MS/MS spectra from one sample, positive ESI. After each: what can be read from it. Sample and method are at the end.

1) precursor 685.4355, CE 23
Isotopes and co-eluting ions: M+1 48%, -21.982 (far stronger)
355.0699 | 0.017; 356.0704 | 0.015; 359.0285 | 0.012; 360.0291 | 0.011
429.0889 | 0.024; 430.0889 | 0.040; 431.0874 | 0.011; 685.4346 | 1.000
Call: The ion is C42H63NaO4P+. This ion alone may not settle the call. RT = 8.2 min

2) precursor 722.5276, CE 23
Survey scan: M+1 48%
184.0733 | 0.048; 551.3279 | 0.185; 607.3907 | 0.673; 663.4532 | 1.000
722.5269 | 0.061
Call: Candidate ion formulas, none certain: C45H73NO4P+, score 0.30. Losses from the precursor: C3H9N to 663.4532. RT = 8.2 min

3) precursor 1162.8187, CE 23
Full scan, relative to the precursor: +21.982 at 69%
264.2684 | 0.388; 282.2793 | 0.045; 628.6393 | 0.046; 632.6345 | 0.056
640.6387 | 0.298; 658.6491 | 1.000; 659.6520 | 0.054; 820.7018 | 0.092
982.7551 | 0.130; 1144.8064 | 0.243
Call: [M+H]+ of C62H115NO18; a weak lead is CCCCCC=CCCC=CC(O)C(COC1OC(CO)C(OC2OC(CO)C(OC3OC(CO)C(O)C(O)C3O)C(O)C2O)C(O)C1O)NC(=O)CCCCCCCCCCCCCCCCCCCCCCCCCCCCC or something close to it. Class: Sphingolipids. RT = 8.2 min.
Chance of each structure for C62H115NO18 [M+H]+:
  CCCCCCCCC=CCCCCCCCCCCCCCCCC(=O)NC(COC1OC(CO)C(OC2OC(CO)C(OC3OC(CO)C(O)C(O)C3O)C(O)C2O)C(O)C1O)C(O)C=CCCCCCCCCCCCCC 0.16
  iGb3Cer d18:1/26:1, CCCCCCCCC=CCCCCCCCCCCCCCCCC(=O)NC(COC1OC(CO)C(OC2OC(CO)C(O)C(OC3OC(CO)C(O)C(O)C3O)C2O)C(O)C1O)C(O)C=CCCCCCCCCCCCCC 0.03
  CCCCCC=CCCC=CC(O)C(COC1OC(CO)C(OC2OC(CO)C(OC3OC(CO)C(O)C(O)C3O)C(O)C2O)C(O)C1O)NC(=O)CCCCCCCCCCCCCCCCCCCCCCCCCCCCC 0.03
  not listed 0.78
Assigned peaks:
  1144.8064 C62H114NO17+ (loss of H2O)
  982.7551 C56H104NO12+
  820.7018 C50H94NO7+
  658.6491 C44H84NO2+
  282.2793 C18H36NO+
  264.2684 C18H34N+

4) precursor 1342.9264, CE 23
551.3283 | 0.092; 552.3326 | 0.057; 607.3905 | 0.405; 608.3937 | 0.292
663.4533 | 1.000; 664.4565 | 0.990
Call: Tentative composition C84H130NO8P2+. This ion alone may not settle the call. Some main peaks are unassigned, so the spectrum may be mixed. RT = 8.2 min

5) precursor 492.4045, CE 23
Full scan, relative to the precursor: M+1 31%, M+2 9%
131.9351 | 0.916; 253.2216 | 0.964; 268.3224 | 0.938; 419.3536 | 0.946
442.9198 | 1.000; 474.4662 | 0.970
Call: Tentative composition C30H54NO4+. A better scan would help confirm this. Some main peaks are unassigned, so the spectrum may be mixed. RT = 8.2 min

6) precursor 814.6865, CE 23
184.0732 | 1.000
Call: Likely the lipid SM 42:2;O2 (C47H93N2O6P, [M+H]+). The selected precursor is its M+1 isotope peak. The spectrum may be mixed. RT = 8.2 min

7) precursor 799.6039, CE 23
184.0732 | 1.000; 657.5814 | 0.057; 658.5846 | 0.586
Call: The ion is C45H85NO8P+. Class: Glycerophospholipids. The selected precursor is its M+1 isotope peak. The spectrum may be mixed. RT = 8.2 min

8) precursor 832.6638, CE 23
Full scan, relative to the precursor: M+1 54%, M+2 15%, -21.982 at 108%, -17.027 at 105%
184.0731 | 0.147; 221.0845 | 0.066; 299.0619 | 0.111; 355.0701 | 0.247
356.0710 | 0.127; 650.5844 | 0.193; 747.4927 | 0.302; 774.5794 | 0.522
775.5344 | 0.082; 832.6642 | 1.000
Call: The ion is C48H91NNaO8+. This ion alone may not settle the call. RT = 8.3 min

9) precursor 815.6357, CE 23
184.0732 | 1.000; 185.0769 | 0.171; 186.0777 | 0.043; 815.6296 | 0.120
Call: [M+H]+ of PC 38:2, C46H88NO8P. The selected precursor is its M+1 isotope peak. The spectrum may be mixed. RT = 8.3 min

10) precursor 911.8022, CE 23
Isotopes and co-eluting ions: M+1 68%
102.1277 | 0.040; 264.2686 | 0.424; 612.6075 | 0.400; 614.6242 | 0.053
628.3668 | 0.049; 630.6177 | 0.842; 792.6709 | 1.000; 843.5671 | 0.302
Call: Tentative composition C54H107N2O8+. RT = 8.3 min

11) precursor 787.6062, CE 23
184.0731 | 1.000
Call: Tentative composition C44H85NO8P+. The selected precursor is its M+1 isotope peak. The spectrum may be mixed. RT = 8.3 min

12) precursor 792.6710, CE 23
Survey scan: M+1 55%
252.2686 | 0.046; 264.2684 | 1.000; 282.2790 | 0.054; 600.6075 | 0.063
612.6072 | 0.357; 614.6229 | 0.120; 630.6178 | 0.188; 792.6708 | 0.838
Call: Likely the lipid HexCer 42:2;O2 (C48H91NO8, [M+H-H2O]+). RT = 8.3 min.
Assigned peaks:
  792.6708 precursor
  630.6178 C42H80NO2+
  614.6229 C42H80NO+
  612.6072 C42H78NO+
  600.6075 C41H78NO+
  282.2790 C18H36NO+
  264.2684 C18H34N+
  252.2686 C17H34N+

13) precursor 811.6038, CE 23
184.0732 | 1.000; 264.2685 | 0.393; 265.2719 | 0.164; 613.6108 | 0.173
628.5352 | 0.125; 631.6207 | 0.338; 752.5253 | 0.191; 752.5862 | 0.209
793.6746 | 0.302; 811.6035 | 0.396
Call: Tentatively the lipid PC 38:4 (C46H84NO8P, [M+H]+). The selected precursor is its M+1 isotope peak. The spectrum may be mixed. RT = 8.3 min

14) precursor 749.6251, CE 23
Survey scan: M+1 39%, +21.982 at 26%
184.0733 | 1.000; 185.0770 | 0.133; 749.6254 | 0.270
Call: [M+H]+ of PC O-34:0, C42H86NO7P. The selected precursor is its M+1 isotope peak. RT = 8.3 min

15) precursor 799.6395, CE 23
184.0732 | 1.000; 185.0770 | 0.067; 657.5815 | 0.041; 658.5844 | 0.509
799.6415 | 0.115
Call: [M+H]+ of PC O-38:3, C46H88NO7P. The selected precursor is its M+1 isotope peak. The spectrum may be mixed. RT = 8.3 min

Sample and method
Sample origin: Homo sapiens
Acquired on: Thermo Orbitrap Exploris 240
Treatment: HCMV infection (TB40/E-GFP)
Material: cultured fibroblast cells
Time: 48 hours post infection
Strain: HFF-hTERT fibroblasts
This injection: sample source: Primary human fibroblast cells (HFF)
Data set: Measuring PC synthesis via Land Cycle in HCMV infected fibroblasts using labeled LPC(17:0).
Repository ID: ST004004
